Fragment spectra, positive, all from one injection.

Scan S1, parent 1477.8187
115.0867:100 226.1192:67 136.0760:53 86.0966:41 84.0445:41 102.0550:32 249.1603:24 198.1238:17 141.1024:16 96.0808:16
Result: Assigned ions: 226.1192 C10H16N3O3+, 136.0760 C8H10NO+, 115.0867 C5H11N2O+. Ion C73H113N12O20+, likely [M+H]+ of C73H112N12O20; structure open. Observed at 300 s.
Candidates for C73H112N12O20 [M+H]+, with the chance of each: CCC(C)CCCCCCCCCCC(O)CC(=O)NC(CCC(=O)O)C(=O)NC(CCCN)C(=O)NC1Cc2ccc(cc2)OC(=O)C(C(C)CC)NC(=O)C(Cc2ccc(O)cc2)NC(=O)C(CCC(N)=O)NC(=O)C2CCCN2C(=O)C(C)NC(=O)C(CCC(=O)O)NC(=O)C(C(C)O)NC1=O 30%; CCCCCCCCCCCCCCC(O)CC(=O)NC(CCC(=O)O)C(=O)NC(CCCN)C(=O)NC1Cc2ccc(cc2)OC(=O)C(C(C)CC)NC(=O)C(Cc2ccc(O)cc2)NC(=O)C(CCC(N)=O)NC(=O)C2CCCN2C(=O)C(C)NC(=O)C(CCC(=O)O)NC(=O)C(C(C)O)NC1=O 7%; SNA-60-367-4, CCC1NC(=O)C(CCC(=O)O)NC(=O)C(C(C)O)NC(=O)C(NC(=O)C(CCCN)NC(=O)C(CCC(=O)O)NC(=O)CC(O)CCCCCCCCCCC(C)C)Cc2ccc(cc2)OC(=O)C(C(C)CC)NC(=O)C(Cc2ccc(O)cc2)NC(=O)C(CCC(N)=O)NC(=O)C2CCCN2C1=O 6%; CCC(C)C1NC(=O)C(Cc2ccc(O)cc2)NC(=O)C(CCC(N)=O)NC(=O)C2CCCN2C(=O)C(C)NC(=O)C(CCC(=O)O)NC(=O)C(C(C)O)NC(=O)C(NC(=O)C(CCCN)NC(=O)C(CCC(=O)O)NC(=O)CC(O)CCCCCCCCCCCC(C)C)Cc2ccc(cc2)OC1=O (in silico) 5%; other 52%

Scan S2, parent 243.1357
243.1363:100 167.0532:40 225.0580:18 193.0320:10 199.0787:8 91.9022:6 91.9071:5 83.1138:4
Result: Ion formula C14H20NaO2+; adduct and structure open. Another ion of the same compound would help confirm this. Observed at 310 s.

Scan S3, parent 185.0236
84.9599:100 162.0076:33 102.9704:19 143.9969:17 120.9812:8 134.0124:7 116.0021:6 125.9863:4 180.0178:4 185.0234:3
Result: Likely calcium adduct ion: CaC5H9N2O3+. Observed at 269 s.

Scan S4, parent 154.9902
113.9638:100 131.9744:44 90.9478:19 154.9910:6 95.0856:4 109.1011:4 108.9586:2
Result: Likely iron adduct ion: FeC4H7N2O+. Observed at 265 s.

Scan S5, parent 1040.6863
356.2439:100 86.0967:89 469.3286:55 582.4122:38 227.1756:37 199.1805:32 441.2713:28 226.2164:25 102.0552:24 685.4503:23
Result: Assigned ions: 227.1756 C12H23N2O2+, 199.1805 C11H23N2O+, 86.0967 C5H12N+. Tentatively CCCCCCCCCCCC(O)CC(=O)NC(CCC(=O)O)C(=O)NC(CC(C)C)C(=O)NC(CC(C)C)C(=O)NC(C(=O)NC(CC(=O)O)C(=O)NC(CC(C)C)C(=O)NC(CC(C)C)C(=O)O)C(C)C or a related isomer (C52H93N7O14, [M+H]+). Likely class: Carboxylic acids and derivatives. Observed at 327 s.
Candidates for C52H93N7O14 [M+H]+, with the chance of each: CC(C)CCCCCCCCC(O)CC(=O)NC(CCC(=O)O)C(=O)NC(CC(C)C)C(=O)NC(CC(C)C)C(=O)NC(C(=O)NC(CC(=O)O)C(=O)NC(CC(C)C)C(=O)NC(CC(C)C)C(=O)O)C(C)C 14%; Gageostatin A, CCC(C)CCCCCCCC(O)CC(=O)NC(CCC(=O)O)C(=O)NC(CC(C)C)C(=O)NC(CC(C)C)C(=O)NC(C(=O)NC(CC(=O)O)C(=O)NC(CC(C)C)C(=O)NC(CC(C)C)C(=O)O)C(C)C 8%; CCCCCCCCCCCC(O)CC(=O)NC(CCC(=O)O)C(=O)NC(CC(C)C)C(=O)NC(CC(C)C)C(=O)NC(C(=O)NC(CC(=O)O)C(=O)NC(CC(C)C)C(=O)NC(CC(C)C)C(=O)O)C(C)C 7%; other 71%

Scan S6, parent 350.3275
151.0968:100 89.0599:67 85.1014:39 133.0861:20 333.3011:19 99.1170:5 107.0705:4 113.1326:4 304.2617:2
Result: Precursor loses NH3 to 333.3011. Fragments: 151.0968 C6H15O4+, 85.1014 C6H13+. Tentatively 2-[2-(2-tridecoxyethoxy)ethoxy]ethanol, CCCCCCCCCCCCCOCCOCCOCCO or a related isomer (C19H40O4, [M+NH4]+). Observed at 329 s.
Candidates for C19H40O4 [M+NH4]+, with the chance of each: 2-[2-(2-tridecoxyethoxy)ethoxy]ethanol, CCCCCCCCCCCCCOCCOCCOCCO 57%; other 43%

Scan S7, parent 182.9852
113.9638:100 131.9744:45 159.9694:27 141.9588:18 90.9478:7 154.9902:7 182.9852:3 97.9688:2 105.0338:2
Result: Likely inorganic or metal-containing ion. Observed at 293 s.

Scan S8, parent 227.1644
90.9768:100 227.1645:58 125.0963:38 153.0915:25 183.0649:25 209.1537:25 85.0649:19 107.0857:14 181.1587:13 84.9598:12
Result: Precursor loses H2O to 209.1537, CH2O2 to 181.1587. Main product ions: 209.1537 C13H21O2+, 181.1587 C12H21O+, 153.0915 C9H13O2+, 125.0963 C8H13O+, 107.0857 C8H11+, 85.0649 C5H9O+. Ion C13H23O3+, likely [M+H]+ of C13H22O3; structure open. Observed at 253 s.

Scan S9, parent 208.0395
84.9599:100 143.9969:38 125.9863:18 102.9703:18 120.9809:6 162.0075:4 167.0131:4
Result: Likely calcium adduct ion: CaC7H10N3O2+. Observed at 263 s.

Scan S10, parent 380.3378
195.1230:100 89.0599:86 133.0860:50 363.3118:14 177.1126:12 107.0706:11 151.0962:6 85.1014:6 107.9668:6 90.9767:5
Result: Precursor loses NH3 to 363.3118. Fragment formulas: 363.3118 C20H43O5+, 195.1230 C8H19O5+, 151.0962 C6H15O4+, 107.0706 C4H11O3+, 85.1014 C6H13+. Tentatively 3,6,9,12-Tetraoxatetracosan-1-ol, CCCCCCCCCCCCOCCOCCOCCOCCO or a related isomer (C20H42O5, [M+NH4]+). Observed at 327 s.
Candidates for C20H42O5 [M+NH4]+, with the chance of each: 3,6,9,12-Tetraoxatetracosan-1-ol, CCCCCCCCCCCCOCCOCCOCCOCCO 69%; 2-[2-[2-(2-dodecan-2-yloxyethoxy)ethoxy]ethoxy]ethanol, CCCCCCCCCCC(C)OCCOCCOCCOCCO 9%; 2-[2-[2-(2-dodecan-3-yloxyethoxy)ethoxy]ethoxy]ethanol, CCCCCCCCCC(CC)OCCOCCOCCOCCO 6%; other 16%

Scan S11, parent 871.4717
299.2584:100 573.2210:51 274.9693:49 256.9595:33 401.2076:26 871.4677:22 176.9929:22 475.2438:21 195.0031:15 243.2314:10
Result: Unknown. Observed at 323 s.

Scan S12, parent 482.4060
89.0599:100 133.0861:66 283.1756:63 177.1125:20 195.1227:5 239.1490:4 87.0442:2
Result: Fragments: 283.1756 C12H27O7+, 195.1227 C8H19O5+. Ion C25H56NO7+, likely [M+NH4]+ of C25H52O7; structure open. Likely class: Organooxygen compounds. Observed at 334 s.
Candidates for C25H52O7 [M+NH4]+, with the chance of each: CCCCCCCCCCCCCOCCOCCOCCOCCOCCOCCO 27%; CCCCCCCCCCCC(C)OCCOCCOCCOCCOCCOCCO (in silico) 8%; other 65%

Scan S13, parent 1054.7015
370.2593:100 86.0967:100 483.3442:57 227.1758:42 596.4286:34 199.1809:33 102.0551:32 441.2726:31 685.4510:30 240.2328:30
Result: Main product ions: 227.1758 C12H23N2O2+, 86.0967 C5H12N+. Tentatively CCC(C)CCCCCCCCC(O)CC(=O)NC(CCC(=O)O)C(=O)NC(CC(C)C)C(=O)NC(CC(C)C)C(=O)NC(C(=O)NC(CC(=O)O)C(=O)NC(CC(C)C)C(=O)NC(CC(C)C)C(=O)O)C(C)C or a related isomer (C53H95N7O14, [M+H]+). Likely class: Carboxylic acids and derivatives. Observed at 331 s.
Candidates for C53H95N7O14 [M+H]+, with the chance of each: CCC(C)CCCCCCCCC(O)CC(=O)NC(CCC(=O)O)C(=O)NC(CC(C)C)C(=O)NC(CC(C)C)C(=O)NC(C(=O)NC(CC(=O)O)C(=O)NC(CC(C)C)C(=O)NC(CC(C)C)C(=O)O)C(C)C 19%; CC(C)CCCCCCCCCC(O)CC(=O)NC(CCC(=O)O)C(=O)NC(CC(C)C)C(=O)NC(CC(C)C)C(=O)NC(C(=O)NC(CC(=O)O)C(=O)NC(CC(C)C)C(=O)NC(CC(C)C)C(=O)O)C(C)C 12%; Gageostatin B, CCC(C)CC(C)CCCCCC(O)CC(=O)NC(CCC(=O)O)C(=O)NC(CC(C)C)C(=O)NC(CC(C)C)C(=O)NC(C(=O)NC(CC(=O)O)C(=O)NC(CC(C)C)C(=O)NC(CC(C)C)C(=O)O)C(C)C 5%; other 64%

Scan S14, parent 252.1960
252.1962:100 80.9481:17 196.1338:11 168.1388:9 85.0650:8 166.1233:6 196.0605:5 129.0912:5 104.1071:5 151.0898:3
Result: Precursor loses C4H8 to 196.1338. Fragment formulas: 196.1338 C11H18NO2+, 168.1388 C10H18NO+. Best ion formula, uncertain: C15H26NO2+. Observed at 267 s.

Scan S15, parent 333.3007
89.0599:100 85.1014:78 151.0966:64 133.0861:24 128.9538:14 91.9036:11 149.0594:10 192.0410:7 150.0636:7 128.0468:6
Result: Assigned ions: 151.0966 C6H15O4+, 85.1014 C6H13+. Tentatively 2-[2-(2-tridecoxyethoxy)ethoxy]ethanol, CCCCCCCCCCCCCOCCOCCOCCO or a related isomer (C19H40O4, [M+H]+). Likely class: Organooxygen compounds. Observed at 328 s.
Candidates for C19H40O4 [M+H]+, with the chance of each: 2-[2-(2-tridecoxyethoxy)ethoxy]ethanol, CCCCCCCCCCCCCOCCOCCOCCO 60%; 2-[2-[2-(11-methyldodecoxy)ethoxy]ethoxy]ethanol, CC(C)CCCCCCCCCCOCCOCCOCCO 4%; other 36%

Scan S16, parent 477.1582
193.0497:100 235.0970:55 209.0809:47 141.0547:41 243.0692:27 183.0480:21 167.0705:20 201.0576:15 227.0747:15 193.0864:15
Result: Low-mass fragments fit 141.0547 C7H9O3+. Ranked ion formulas (unconfirmed): C24H29O8S+ (92% of fragment height). Observed at 279 s.

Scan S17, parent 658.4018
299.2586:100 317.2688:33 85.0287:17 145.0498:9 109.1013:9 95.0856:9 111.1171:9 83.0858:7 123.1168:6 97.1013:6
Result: Assigned ions: 317.2688 C18H37O4+, 299.2586 C18H35O3+, 145.0498 C6H9O4+, 85.0287 C4H5O2+. Best ion formula, uncertain: C30H60NO14+. Observed at 296 s.

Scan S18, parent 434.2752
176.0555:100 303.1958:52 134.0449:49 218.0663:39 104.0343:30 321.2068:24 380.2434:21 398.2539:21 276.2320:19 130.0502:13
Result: Precursor loses 2 H2O to 398.2539, 3 H2O to 380.2434. Fragment formulas: 321.2068 C19H29O4+, 303.1958 C19H27O3+, 218.0663 C8H12NO6+, 176.0555 C6H10NO5+, 134.0449 C4H8NO4+, 104.0343 C3H6NO3+. Ion C21H40NO8+, likely [M+H]+ of C21H39NO8; structure open. Observed at 260 s.

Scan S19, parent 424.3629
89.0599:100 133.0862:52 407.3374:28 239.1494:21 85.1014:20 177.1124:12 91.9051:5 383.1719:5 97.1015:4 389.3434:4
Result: Precursor loses NH3 to 407.3374. [M+NH4]+ of C22H46O6; probably Laureth-5, CCCCCCCCCCCCOCCOCCOCCOCCOCCO or a near isomer. Likely class: Organooxygen compounds. Observed at 329 s.
Candidates for C22H46O6 [M+NH4]+, with the chance of each: Laureth-5, CCCCCCCCCCCCOCCOCCOCCOCCOCCO 81%; other 19%

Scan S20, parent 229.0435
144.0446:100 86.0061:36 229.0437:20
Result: Fragments: 144.0446 C9H6NO+, 86.0061 C3H4NS+. [M+H]+ of C12H8N2OS, probably Indothiazinone, O=C(c1nccs1)c1c[nH]c2ccccc12. Likely class: Indoles and derivatives. Observed at 246 s.
Candidates for C12H8N2OS [M+H]+, with the chance of each: Indothiazinone, O=C(c1nccs1)c1c[nH]c2ccccc12 80%; other 20%

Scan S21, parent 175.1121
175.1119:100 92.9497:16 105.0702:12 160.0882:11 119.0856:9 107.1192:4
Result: Main product ions: 119.0856 C9H11+, 105.0702 C8H9+. Ion C12H15O+, likely [M+H]+ of C12H14O; structure open. Observed at 252 s.
Candidates for C12H14O [M+H]+, with the chance of each: 5,8-dimethyl-3,4-dihydro-1H-naphthalen-2-one, Cc1ccc(C)c2c1CCC(=O)C2 13%; 4,7-dimethyl-3,4-dihydro-1H-naphthalen-2-one, Cc1ccc2c(c1)CC(=O)CC2C 4%; 5,8-dimethyl-3,4-dihydro-2H-naphthalen-1-one, Cc1ccc(C)c2c1CCCC2=O 3%; 6,7-dimethyl-3,4-dihydro-2H-naphthalen-1-one, Cc1cc2c(cc1C)C(=O)CCC2 3%; other 77%

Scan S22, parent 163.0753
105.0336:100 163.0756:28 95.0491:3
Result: Ion C10H11O2+, likely [M+H]+ of C10H10O2; structure open. Observed at 316 s.
Candidates for C10H10O2 [M+H]+, with the chance of each: Allyl benzoate, C=CCOC(=O)c1ccccc1 38%; Benzoylacetone, CC(=O)CC(=O)c1ccccc1 19%; 1-(7-methoxycyclohepta-1,3,4,6-tetraen-1-yl)ethanone, COC1=CC=C=CC=C1C(C)=O 12%; other 31%

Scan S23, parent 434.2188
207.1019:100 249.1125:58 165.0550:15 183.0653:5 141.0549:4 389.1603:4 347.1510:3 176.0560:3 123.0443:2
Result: Fragments: 249.1125 C14H17O4+, 207.1019 C12H15O3+, 165.0550 C9H9O3+. Ion C23H32NO7+, likely [M+NH4]+ of C23H28O7; structure open. Observed at 245 s.

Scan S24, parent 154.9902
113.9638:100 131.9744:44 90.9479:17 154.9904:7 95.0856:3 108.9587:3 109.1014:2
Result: Likely inorganic or metal-containing ion. Observed at 295 s.

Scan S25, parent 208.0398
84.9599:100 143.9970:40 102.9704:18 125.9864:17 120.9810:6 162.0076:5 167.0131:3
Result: Likely calcium adduct ion: CaC7H10N3O2+. Observed at 242 s.

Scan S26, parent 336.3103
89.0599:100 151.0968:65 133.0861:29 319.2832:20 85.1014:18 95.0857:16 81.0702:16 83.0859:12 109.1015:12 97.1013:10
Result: Precursor loses NH3 to 319.2832. Main product ions: 151.0968 C6H15O4+, 95.0857 C7H11+, 85.1014 C6H13+, 81.0702 C6H9+. Tentatively Triethylene Glycol Monododecyl Ether, CCCCCCCCCCCCOCCOCCOCCO or a related isomer (C18H38O4, [M+NH4]+). Likely class: Organooxygen compounds. Observed at 331 s.
Candidates for C18H38O4 [M+NH4]+, with the chance of each: Triethylene Glycol Monododecyl Ether, CCCCCCCCCCCCOCCOCCOCCO 69%; 2-[2-[2-(10-methylundecoxy)ethoxy]ethoxy]ethanol, CC(C)CCCCCCCCCOCCOCCOCCO 6%; 2-[2-[2-(3-methylundecoxy)ethoxy]ethoxy]ethanol, CCCCCCCCC(C)CCOCCOCCOCCO 5%; 2-[2-[2-(9-methylundecoxy)ethoxy]ethoxy]ethanol, CCC(C)CCCCCCCCOCCOCCOCCO 4%; 2-[2-[2-(5-methylundecoxy)ethoxy]ethoxy]ethanol, CCCCCCC(C)CCCCOCCOCCOCCO 3%; other 13%

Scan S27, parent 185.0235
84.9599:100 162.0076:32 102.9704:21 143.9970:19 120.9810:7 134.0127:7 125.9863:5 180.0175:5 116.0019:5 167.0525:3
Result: Likely calcium adduct ion: CaC5H9N2O3+. Observed at 243 s.

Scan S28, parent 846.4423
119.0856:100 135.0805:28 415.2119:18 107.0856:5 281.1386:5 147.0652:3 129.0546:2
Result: Low-mass fragments fit 135.0805 C9H11O+, 119.0856 C9H11+. Observed at 290 s.

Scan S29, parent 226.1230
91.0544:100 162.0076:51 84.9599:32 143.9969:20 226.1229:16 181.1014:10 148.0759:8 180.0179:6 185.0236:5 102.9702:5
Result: Assigned ions: 181.1014 C14H13+, 148.0759 C9H10NO+, 91.0544 C7H7+. Best ion formula, uncertain: C15H16NO+. Observed at 266 s.

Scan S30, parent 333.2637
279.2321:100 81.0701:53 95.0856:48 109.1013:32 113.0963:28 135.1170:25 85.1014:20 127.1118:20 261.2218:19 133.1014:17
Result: Precursor loses 3 H2O to 279.2321. Fragment formulas: 279.2321 C18H31O2+, 109.1013 C8H13+, 95.0856 C7H11+, 81.0701 C6H9+. Ion C18H37O5+, likely [M+H]+ of C18H36O5; structure open. Likely class: Fatty Acyls. Observed at 264 s.
Candidates for C18H36O5 [M+H]+, with the chance of each: 9,11,12-trihydroxyoctadecanoic acid, CCCCCCC(O)C(O)CC(O)CCCCCCCC(=O)O 9%; 10,11,12-trihydroxyoctadecanoic acid, CCCCCCC(O)C(O)C(O)CCCCCCCCC(=O)O 6%; 9,10,12-trihydroxyoctadecanoic acid, CCCCCCC(O)CC(O)C(O)CCCCCCCC(=O)O 5%; other 80%

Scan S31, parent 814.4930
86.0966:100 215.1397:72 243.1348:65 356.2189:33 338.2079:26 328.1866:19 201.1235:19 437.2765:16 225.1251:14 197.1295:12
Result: Peaks explained: 328.1866 C15H26N3O5+, 215.1397 C10H19N2O3+, 86.0966 C5H12N+. Tentatively CC(C)CC(NC(=O)C(CC(C)C)NC(=O)C(CC(=O)O)NC(=O)C(NC(=O)C(CC(C)C)NC(=O)C(CC(C)C)NC(=O)C(N)CCC(=O)O)C(C)C)C(=O)O or a related isomer (C38H67N7O12, [M+H]+). Likely class: Carboxylic acids and derivatives. Observed at 253 s.
Candidates for C38H67N7O12 [M+H]+, with the chance of each: CC(C)CC(NC(=O)C(CC(C)C)NC(=O)C(CC(=O)O)NC(=O)C(NC(=O)C(CC(C)C)NC(=O)C(CC(C)C)NC(=O)C(N)CCC(=O)O)C(C)C)C(=O)O 41%; CC(C)CC(NC(=O)C(CC(=O)O)NC(=O)C(CC(C)C)NC(=O)C(NC(=O)C(CC(C)C)NC(=O)C(CC(C)C)NC(=O)C(N)CCC(=O)O)C(C)C)C(=O)O 4%; other 55%

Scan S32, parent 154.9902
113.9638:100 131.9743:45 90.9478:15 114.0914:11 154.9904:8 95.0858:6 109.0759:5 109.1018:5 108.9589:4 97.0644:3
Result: Likely iron adduct ion: FeC4H7N2O+. Observed at 322 s.

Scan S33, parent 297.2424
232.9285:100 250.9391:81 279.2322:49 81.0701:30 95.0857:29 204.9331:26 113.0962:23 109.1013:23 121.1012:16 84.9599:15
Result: Precursor loses H2O to 279.2322. Main product ions: 279.2322 C18H31O2+, 121.1012 C9H13+, 113.0962 C7H13O+, 109.1013 C8H13+, 95.0857 C7H11+, 81.0701 C6H9+. Ion formula C18H33O3+; adduct and structure open. Observed at 263 s.

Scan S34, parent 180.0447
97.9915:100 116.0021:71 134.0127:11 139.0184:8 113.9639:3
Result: Likely calcium adduct ion: CaC6H10N3O+. Observed at 252 s.

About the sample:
Species: Bacillus subtilis
Acquired on: Q Exactive
Study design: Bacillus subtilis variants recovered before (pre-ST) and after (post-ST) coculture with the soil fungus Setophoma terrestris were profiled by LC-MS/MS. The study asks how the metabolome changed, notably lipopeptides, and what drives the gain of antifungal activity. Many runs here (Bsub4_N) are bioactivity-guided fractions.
Title: Bacillus-Fungus interaction IV
